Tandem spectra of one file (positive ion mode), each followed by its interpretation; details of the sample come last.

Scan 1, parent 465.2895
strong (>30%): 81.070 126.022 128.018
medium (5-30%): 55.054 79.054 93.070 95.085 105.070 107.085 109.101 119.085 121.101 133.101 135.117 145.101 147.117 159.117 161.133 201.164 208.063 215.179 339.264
Small ions: 161.133 C12H17+, 159.117 C12H15+, 147.117 C11H15+, 145.101 C11H13+, 135.117 C10H15+, 133.101 C10H13+, 121.101 C9H13+, 119.085 C9H11+, 109.101 C8H13+, 107.085 C8H11+, 105.070 C8H9+, 95.085 C7H11+, 93.070 C7H9+, 81.070 C6H9+, 79.054 C6H7+, 55.054 C4H7+. No formula scored well. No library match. Retention time: 5.7 min.

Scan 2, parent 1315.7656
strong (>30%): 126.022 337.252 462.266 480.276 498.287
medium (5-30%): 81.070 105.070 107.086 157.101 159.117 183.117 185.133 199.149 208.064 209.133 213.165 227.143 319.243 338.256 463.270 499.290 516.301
Small ions: 159.117 C12H15+, 157.101 C12H13+, 107.086 C8H11+, 105.070 C8H9+, 81.070 C6H9+. No formula scored well. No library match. Retention time: 5.7 min.

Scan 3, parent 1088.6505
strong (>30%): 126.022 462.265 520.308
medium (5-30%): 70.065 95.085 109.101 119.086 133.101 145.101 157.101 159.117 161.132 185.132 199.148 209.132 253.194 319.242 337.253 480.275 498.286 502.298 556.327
Small ions: 161.132 C12H17+, 159.117 C12H15+, 157.101 C12H13+, 145.101 C11H13+, 133.101 C10H13+, 119.086 C9H11+, 109.101 C8H13+, 95.085 C7H11+, 70.065 C4H8N+. No formula scored well. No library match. Retention time: 5.8 min.

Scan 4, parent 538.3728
strong (>30%): 81.070 [C6H9+] 93.070 [C7H9+] 95.085 [C7H11+] 105.070 [C8H9+] 106.050 [C3H8NO3+] 107.085 [C8H11+] 109.101 [C8H13+] 119.086 [C9H11+] 121.101 [C9H13+] 126.022 133.101 [C10H13+] 145.101 [C11H13+] 147.117 [C11H15+] 157.101 [C12H13+] 159.117 [C12H15+] 161.132 [C12H17+] 253.194 [C19H25+] 377.282 395.294 [C27H39O2+] 484.341 [C30H46NO4+ (3 H2O lost)] 502.296 520.310
Likely formula C30H51NO7 ([M+H]+, ion C30H52NO7+). Estimated probability 0.96. Retention time: 5.8 min.

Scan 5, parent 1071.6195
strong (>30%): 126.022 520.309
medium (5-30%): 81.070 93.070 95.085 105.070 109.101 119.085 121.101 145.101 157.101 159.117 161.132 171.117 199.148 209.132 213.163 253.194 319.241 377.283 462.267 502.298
Small ions: 171.117 C13H15+, 161.132 C12H17+, 159.117 C12H15+, 157.101 C12H13+, 145.101 C11H13+, 121.101 C9H13+, 119.085 C9H11+, 109.101 C8H13+, 105.070 C8H9+, 95.085 C7H11+, 93.070 C7H9+, 81.070 C6H9+. No formula scored well. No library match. Retention time: 5.8 min.

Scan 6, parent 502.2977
strong (>30%): 95.086 [C7H11+] 105.070 [C8H9+] 377.283 [C27H37O+] 502.298 [C29H44NO4S+ precursor]
medium (5-30%): 67.054 [C5H7+] 81.070 [C6H9+] 93.070 [C7H9+] 107.085 [C8H11+] 109.101 [C8H13+] 119.085 [C9H11+] 131.085 [C10H11+] 133.101 [C10H13+] 143.086 [C11H11+] 145.101 [C11H13+] 159.116 [C12H15+] 161.133 [C12H17+] 185.133 [C14H17+] 199.148 [C15H19+] 209.132 [C16H17+] 213.164 [C16H21+] 267.211 [C20H27+] 349.289 [C26H37+]
Best ion formula, uncertain: C29H44NO4S+. May be an in-source fragment. Estimated probability 0.82. Retention time: 6.0 min.

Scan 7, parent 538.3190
strong (>30%): 81.070 [C6H9+] 95.085 [C7H11+] 126.022 [C2H8NO3S+] 159.117 [C12H15+] 377.283 [C27H37O+] 395.294 [C27H39O2+] 502.298 [C29H44NO4S+ (2 H2O lost)] 520.308 [C29H46NO5S+ (H2O lost)]
medium (5-30%): 93.070 [C7H9+] 105.070 [C8H9+] 107.085 [C8H11+] 109.101 [C8H13+] 119.085 [C9H11+] 121.101 [C9H13+] 131.086 [C10H11+] 145.101 [C11H13+] 147.117 [C11H15+] 161.132 [C12H17+] 209.132 [C16H17+] 253.195 [C19H25+] 269.190 [C19H25O+] 367.297
[M+H-2H2O]+ of C29H51NO8S; a weak lead is CC(CCC(O)C(C)C(=O)NCCS(=O)(=O)O)C1CCC2C3C(O)CC4CC(O)CCC4(C)C3CC(O)C12C or something close to it. Class: Steroids and steroid derivatives. Estimated probability 0.63. Retention time: 6.0 min.

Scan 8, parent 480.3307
strong (>30%): 126.022 337.251 [C24H33O+] 462.266
medium (5-30%): 81.070 [C6H9+] 93.070 [C7H9+] 95.085 [C7H11+] 105.070 [C8H9+] 107.085 [C8H11+] 119.085 [C9H11+] 133.101 [C10H13+] 145.101 [C11H13+] 147.117 [C11H15+] 157.101 [C12H13+] 159.117 [C12H15+] 185.132 [C14H17+] 199.148 [C15H19+] 208.064 209.132 [C16H17+] 213.163 [C16H21+] 319.241 [C24H31+] 409.273 [C27H37O3+ (H9NO3 lost)] 427.283 [C27H39O4+ (2 H2O + NH3 lost)]
Best ion formula, uncertain: C27H46NO6+. Class: Steroids and steroid derivatives. Estimated probability 0.64. Retention time: 6.1 min.
Candidates for C27H42O6 [M+NH4]+, with the chance of each: CC(CCC(=O)OCC=C=O)C1CCC2C3C(O)CC4CC(O)CCC4(C)C3CC(O)C12C (7%); CC(CC(=O)OCC#CCO)C1CCC2C3C(O)CC4CC(O)CCC4(C)C3CC(O)C12C (in silico) (5%); C=CC(=O)OC(=O)CCC(C)C1CCC2C3C(O)CC4CC(O)CCC4(C)C3CC(O)C12C (in silico) (5%); none of these (83%)

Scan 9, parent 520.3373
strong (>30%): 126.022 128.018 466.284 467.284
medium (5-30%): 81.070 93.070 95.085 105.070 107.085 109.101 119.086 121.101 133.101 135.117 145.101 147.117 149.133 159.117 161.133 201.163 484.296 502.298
Small ions: 161.133 C12H17+, 159.117 C12H15+, 149.133 C11H17+, 147.117 C11H15+, 145.101 C11H13+, 135.117 C10H15+, 133.101 C10H13+, 121.101 C9H13+, 119.086 C9H11+, 109.101 C8H13+, 107.085 C8H11+, 105.070 C8H9+, 95.085 C7H11+, 93.070 C7H9+, 81.070 C6H9+. No formula scored well. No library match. Retention time: 6.2 min.

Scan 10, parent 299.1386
strong (>30%): 299.139 [C17H19N2O3+ precursor]
medium (5-30%): 55.054 [C4H7+] 56.050 [C3H6N+] 67.054 [C5H7+] 197.106 [C13H13N2+] 211.123 [C14H15N2+ (C3H4O3 lost)] 212.130 [C14H16N2+•] 225.102 [C14H13N2O+ (C3H6O2 lost)] 239.118 [C15H15N2O+ (C2H4O2 lost)] 240.125 [C15H16N2O+•] 257.128 [C15H17N2O2+ (C2H2O lost)] 271.144 [C16H19N2O2+ (CO lost)] 280.263 281.266
weak (<5%): 69.070 [C5H9+] 81.070 [C6H9+] 93.070 [C7H9+] 95.086 [C7H11+] 198.115 [C13H14N2+•] 211.086 [C13H11N2O+ (C4H8O2 lost)] 226.109 [C14H14N2O+•] 284.114
Best ion formula, uncertain: C17H19N2O3+. Estimated probability 0.80. Retention time: 6.4 min.

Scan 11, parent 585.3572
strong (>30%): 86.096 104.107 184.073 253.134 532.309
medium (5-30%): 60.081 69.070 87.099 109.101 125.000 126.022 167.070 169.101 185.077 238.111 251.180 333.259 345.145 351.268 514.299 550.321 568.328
Losses from the precursor: H2O + NH3 to 550.321. Small ions: 169.101 C13H13+, 109.101 C8H13+, 104.107 C5H14NO+, 86.096 C5H12N+, 69.070 C5H9+, 60.081 C3H10N+. No formula scored well. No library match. Retention time: 6.5 min.

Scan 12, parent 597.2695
strong (>30%): 297.123 [C17H17N2O3+] 311.138 [C18H19N2O3+] 597.270 [C34H37N4O6+ precursor]
medium (5-30%): 209.107 [C14H13N2+] 210.115 [C14H14N2+•] 237.103 [C15H13N2O+] 238.109 [C15H14N2O+•]
weak (<5%): 91.063 195.092 [C13H11N2+] 196.099 211.086 [C13H11N2O+] 224.095 225.101 239.118 [C15H15N2O+] 251.119 [C16H15N2O+] 253.134 [C16H17N2O+] 269.128 [C16H17N2O2+] 283.144 [C17H19N2O2+] 285.123 [C16H17N2O3+] 299.139 [C17H19N2O3+] 330.160 [C21H20N3O+] 435.184 [C32H23N2+]
Likely formula C34H36N4O6 ([M+H]+, ion C34H37N4O6+). Estimated probability 0.83. Retention time: 6.6 min.
Candidates for C34H36N4O6 [M+H]+, with the chance of each: C=CC1=C(C)C(C=c2[nH]c(=Cc3[nH]c(C=C4NC(=O)C(C)=C4C=C)c(C)c3CCC(=O)O)c(CCC(=O)OC)c2C)=NC1=O (in silico) (4%); C=CC1=C(C)C(C=c2[nH]c(=Cc3[nH]c(C=C4NC(=O)C(C)=C4C=C)c(C)c3CCC(=O)OC)c(CCC(=O)O)c2C)=NC1=O (in silico) (4%); C=CC1=C(C)C(C=c2[nH]c(=Cc3[nH]c(C=C4NC(=O)C(C)=C4C=C)c(C)c3CCC(=O)OC)c(CC(=O)OC)c2C)=NC1=O (4%); none of these (88%)

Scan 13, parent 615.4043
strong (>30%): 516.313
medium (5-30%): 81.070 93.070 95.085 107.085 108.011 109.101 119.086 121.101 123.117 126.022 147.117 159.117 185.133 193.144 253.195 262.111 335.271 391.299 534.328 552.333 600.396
Small ions: 159.117 C12H15+, 147.117 C11H15+, 123.117 C9H15+, 121.101 C9H13+, 119.086 C9H11+, 109.101 C8H13+, 107.085 C8H11+, 95.085 C7H11+, 93.070 C7H9+, 81.070 C6H9+. Tentative formulas, best first: C32H59N2O7S+, score 0.21. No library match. Retention time: 6.7 min.

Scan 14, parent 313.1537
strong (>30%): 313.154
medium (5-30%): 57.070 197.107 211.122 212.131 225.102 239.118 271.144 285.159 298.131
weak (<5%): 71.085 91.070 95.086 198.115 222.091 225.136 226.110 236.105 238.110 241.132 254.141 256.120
Losses from the precursor: CO to 285.159, C2H2O to 271.144, C3H9NO2 to 222.091. Small ions: 95.086 C7H11+, 71.085 C5H11+, 57.070 C4H9+. No formula scored well. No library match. Retention time: 7.5 min.

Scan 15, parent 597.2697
strong (>30%): 297.123 [C17H17N2O3+] 311.139 [C18H19N2O3+] 597.270 [C34H37N4O6+ precursor]
medium (5-30%): 209.107 [C14H13N2+] 225.102 [C14H13N2O+] 237.102 [C15H13N2O+] 238.109 [C15H14N2O+•] 299.139 [C17H19N2O3+] 313.154 [C18H21N2O3+]
weak (<5%): 51.041 55.078 135.975 210.114 227.119 239.118 [C15H15N2O+] 251.117 [C16H15N2O+] 311.170 [C14H23N4O4+] 396.736 464.218 [C26H30N3O5+] 499.040 566.885
Likely formula C34H36N4O6 ([M+H]+, ion C34H37N4O6+). Class: Tetrapyrroles and derivatives. Estimated probability 0.84. Retention time: 7.5 min.
Candidates for C34H36N4O6 [M+H]+, with the chance of each: C=CC1=C(C)C(C=c2[nH]c(=Cc3[nH]c(C=C4NC(=O)C(C)=C4C=C)c(C)c3CCC(=O)O)c(CCC(=O)OC)c2C)=NC1=O (in silico) (4%); C=CC1=C(C)C(C=c2[nH]c(=Cc3[nH]c(C=C4NC(=O)C(C)=C4C=C)c(C)c3CCC(=O)OC)c(CCC(=O)O)c2C)=NC1=O (in silico) (4%); C=CC1=C(C)C(C=c2[nH]c(=Cc3[nH]c(C=C4NC(=O)C(C)=C4C=C)c(C)c3CCC(=O)OC)c(CC(=O)OC)c2C)=NC1=O (4%); none of these (88%)

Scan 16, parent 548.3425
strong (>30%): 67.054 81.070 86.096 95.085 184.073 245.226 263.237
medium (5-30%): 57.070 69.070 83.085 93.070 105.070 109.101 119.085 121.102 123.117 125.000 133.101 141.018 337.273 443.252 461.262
Small ions: 133.101 C10H13+, 123.117 C9H15+, 119.085 C9H11+, 109.101 C8H13+, 105.070 C8H9+, 95.085 C7H11+, 93.070 C7H9+, 86.096 C5H12N+, 83.085 C6H11+, 81.070 C6H9+, 69.070 C5H9+, 67.054 C5H7+, 57.070 C4H9+. No formula scored well. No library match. Retention time: 7.8 min.

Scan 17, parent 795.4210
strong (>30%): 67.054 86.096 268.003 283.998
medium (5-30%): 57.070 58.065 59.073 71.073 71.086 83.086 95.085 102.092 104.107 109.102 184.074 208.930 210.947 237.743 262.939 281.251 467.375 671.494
Small ions: 109.102 C8H13+, 104.107 C5H14NO+, 102.092 C5H12NO+, 95.085 C7H11+, 86.096 C5H12N+, 83.086 C6H11+, 71.086 C5H11+, 67.054 C5H7+, 58.065 C3H8N+, 57.070 C4H9+. No formula scored well. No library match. Retention time: 8.4 min.

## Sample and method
Organism or sample type: Mus musculus
Acquired on: Q Exactive
Extract: 70% methanol
Material: gallbladder
Data set: BAAT knockout mouse metabolome
Keywords: Mouse, bile acid, BAAT
Accession: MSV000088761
